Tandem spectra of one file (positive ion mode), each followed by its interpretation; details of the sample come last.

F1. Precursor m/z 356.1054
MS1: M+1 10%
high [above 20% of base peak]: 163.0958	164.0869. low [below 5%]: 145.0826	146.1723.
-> The ion is C16H19O9+. What was isolated is the M+1 isotope of that ion. Retention 997 s. Collision energy 35.

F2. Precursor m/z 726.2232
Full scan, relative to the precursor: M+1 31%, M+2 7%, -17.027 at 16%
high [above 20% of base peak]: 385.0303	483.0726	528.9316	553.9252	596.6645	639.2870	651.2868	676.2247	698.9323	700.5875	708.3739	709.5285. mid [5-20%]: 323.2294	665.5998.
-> The ion is C32H40NO18+. Another ion of the same compound would help confirm this. Much of the strong signal is not assigned to this ion. Retention 997 s. Collision energy 35.

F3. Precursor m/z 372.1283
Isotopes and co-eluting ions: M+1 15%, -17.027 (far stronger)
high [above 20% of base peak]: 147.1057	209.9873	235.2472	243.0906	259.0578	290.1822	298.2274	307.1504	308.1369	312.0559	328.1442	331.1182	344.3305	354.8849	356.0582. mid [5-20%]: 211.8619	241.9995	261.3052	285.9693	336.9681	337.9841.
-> The ion is C16H22NO9+. Another ion of the same compound would help confirm this. Much of the strong signal is not assigned to this ion. Retention 998 s. Collision energy 35.

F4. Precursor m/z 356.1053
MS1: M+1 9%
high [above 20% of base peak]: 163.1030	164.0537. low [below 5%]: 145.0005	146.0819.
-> Tentative composition C16H19O9+. What was isolated is the M+1 isotope of that ion. Retention 998 s. Collision energy 35.

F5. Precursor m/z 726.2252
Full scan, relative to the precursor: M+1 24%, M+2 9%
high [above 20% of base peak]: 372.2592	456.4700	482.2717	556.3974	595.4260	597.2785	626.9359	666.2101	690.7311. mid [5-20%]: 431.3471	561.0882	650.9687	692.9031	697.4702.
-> The ion is C32H40NO18+. Another ion of the same compound would help confirm this. Much of the strong signal is not assigned to this ion. Retention 999 s. Collision energy 35.

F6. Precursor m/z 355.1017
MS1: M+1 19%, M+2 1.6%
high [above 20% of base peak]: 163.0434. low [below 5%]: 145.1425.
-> The ion is C16H19O9+. This scan alone may not settle the call. Retention 1000 s. Collision energy 35.

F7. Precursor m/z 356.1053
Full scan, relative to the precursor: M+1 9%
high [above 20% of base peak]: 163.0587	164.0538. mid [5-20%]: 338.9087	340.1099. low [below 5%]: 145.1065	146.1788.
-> The ion is C16H19O9+. What was isolated is the M+1 isotope of that ion. Retention 1000 s. Collision energy 35.

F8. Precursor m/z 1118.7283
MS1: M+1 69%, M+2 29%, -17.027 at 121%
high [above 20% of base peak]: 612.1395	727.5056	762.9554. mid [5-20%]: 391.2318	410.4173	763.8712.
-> Tentative composition C60H96N9O11+. Another ion of the same compound would help confirm this. Much of the strong signal is not assigned to this ion. Retention 1001 s. Collision energy 35.

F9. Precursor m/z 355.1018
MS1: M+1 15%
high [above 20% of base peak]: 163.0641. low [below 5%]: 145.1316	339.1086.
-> The ion is C16H19O9+. This scan alone may not settle the call. Much of the strong signal is not assigned to this ion. Retention 1003 s. Collision energy 35.

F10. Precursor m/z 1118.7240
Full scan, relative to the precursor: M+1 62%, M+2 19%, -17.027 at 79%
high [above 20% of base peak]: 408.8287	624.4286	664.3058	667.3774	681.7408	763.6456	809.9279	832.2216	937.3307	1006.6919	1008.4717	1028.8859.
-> Tentative composition C60H96N9O11+. Another ion of the same compound would help confirm this. Retention 1004 s. Collision energy 35.

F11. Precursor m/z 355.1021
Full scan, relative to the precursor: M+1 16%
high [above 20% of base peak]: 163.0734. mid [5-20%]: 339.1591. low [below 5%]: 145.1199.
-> The ion is C16H19O9+. This scan alone may not settle the call. Much of the strong signal is not assigned to this ion. Retention 1006 s. Collision energy 35.

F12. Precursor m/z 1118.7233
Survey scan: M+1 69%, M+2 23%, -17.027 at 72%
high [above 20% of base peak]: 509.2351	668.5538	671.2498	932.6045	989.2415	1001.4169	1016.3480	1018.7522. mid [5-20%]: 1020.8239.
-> Tentative composition C60H96N9O11+. Another ion of the same compound would help confirm this. (p = 0.68). Retention 1007 s. Collision energy 35.
Peak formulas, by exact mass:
  m/z 1018.7522 C57H96N9O7+ (C3O4 lost)

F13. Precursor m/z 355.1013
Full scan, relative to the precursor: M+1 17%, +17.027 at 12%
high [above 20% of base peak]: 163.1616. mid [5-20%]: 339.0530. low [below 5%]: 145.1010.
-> The ion is C16H19O9+. This scan alone may not settle the call. Much of the strong signal is not assigned to this ion. Retention 1008 s. Collision energy 35.

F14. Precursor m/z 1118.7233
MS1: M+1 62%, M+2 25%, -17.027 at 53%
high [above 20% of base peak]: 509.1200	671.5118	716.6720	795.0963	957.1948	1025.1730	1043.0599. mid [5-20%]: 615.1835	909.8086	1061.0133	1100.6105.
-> Tentative composition C60H96N9O11+. Another ion of the same compound would help confirm this. Much of the strong signal is not assigned to this ion. Retention 1009 s. Collision energy 35.

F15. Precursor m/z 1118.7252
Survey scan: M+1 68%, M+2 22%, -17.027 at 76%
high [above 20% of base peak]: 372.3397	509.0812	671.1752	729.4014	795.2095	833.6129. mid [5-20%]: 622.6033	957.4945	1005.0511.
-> Tentative composition C60H96N9O11+. Another ion of the same compound would help confirm this. (p = 0.78). Retention 1014 s. Collision energy 35.
Peak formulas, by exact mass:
  m/z 372.3397 C24H42N3+

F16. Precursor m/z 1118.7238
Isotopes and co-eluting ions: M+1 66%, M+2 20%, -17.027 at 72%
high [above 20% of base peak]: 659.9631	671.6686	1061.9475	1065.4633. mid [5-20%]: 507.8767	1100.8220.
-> Tentative composition C60H96N9O11+. Another ion of the same compound would help confirm this. Much of the strong signal is not assigned to this ion. Retention 1017 s. Collision energy 35.

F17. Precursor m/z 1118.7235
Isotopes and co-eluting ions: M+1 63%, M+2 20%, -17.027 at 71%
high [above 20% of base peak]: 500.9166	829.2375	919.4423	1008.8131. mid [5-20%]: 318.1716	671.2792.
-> Tentative composition C60H96N9O11+. Another ion of the same compound would help confirm this. Much of the strong signal is not assigned to this ion. Retention 1019 s. Collision energy 35.

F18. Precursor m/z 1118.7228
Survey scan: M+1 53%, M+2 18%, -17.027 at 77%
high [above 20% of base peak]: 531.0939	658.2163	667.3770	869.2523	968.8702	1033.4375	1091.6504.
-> Tentative composition C60H96N9O11+. Another ion of the same compound would help confirm this. Much of the strong signal is not assigned to this ion. Retention 1023 s. Collision energy 35.

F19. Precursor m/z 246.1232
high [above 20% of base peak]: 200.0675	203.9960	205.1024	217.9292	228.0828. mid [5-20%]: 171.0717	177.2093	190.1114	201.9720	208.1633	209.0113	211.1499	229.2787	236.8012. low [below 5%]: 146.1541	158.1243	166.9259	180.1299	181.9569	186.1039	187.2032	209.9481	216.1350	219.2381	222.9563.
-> Tentative composition C13H16N3O2+. This scan alone may not settle the call. Much of the strong signal is not assigned to this ion. Retention 1026 s. Collision energy 35.

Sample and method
Organism listed for the study: Brassica oleracea var. capitata
Mass spectrometer: LTQ-FT (Thermo Fisher Scientific)
Run details: tissue: leaf; cultivar: K7-705; organism: Brassica oleracea var. capitata
Dataset: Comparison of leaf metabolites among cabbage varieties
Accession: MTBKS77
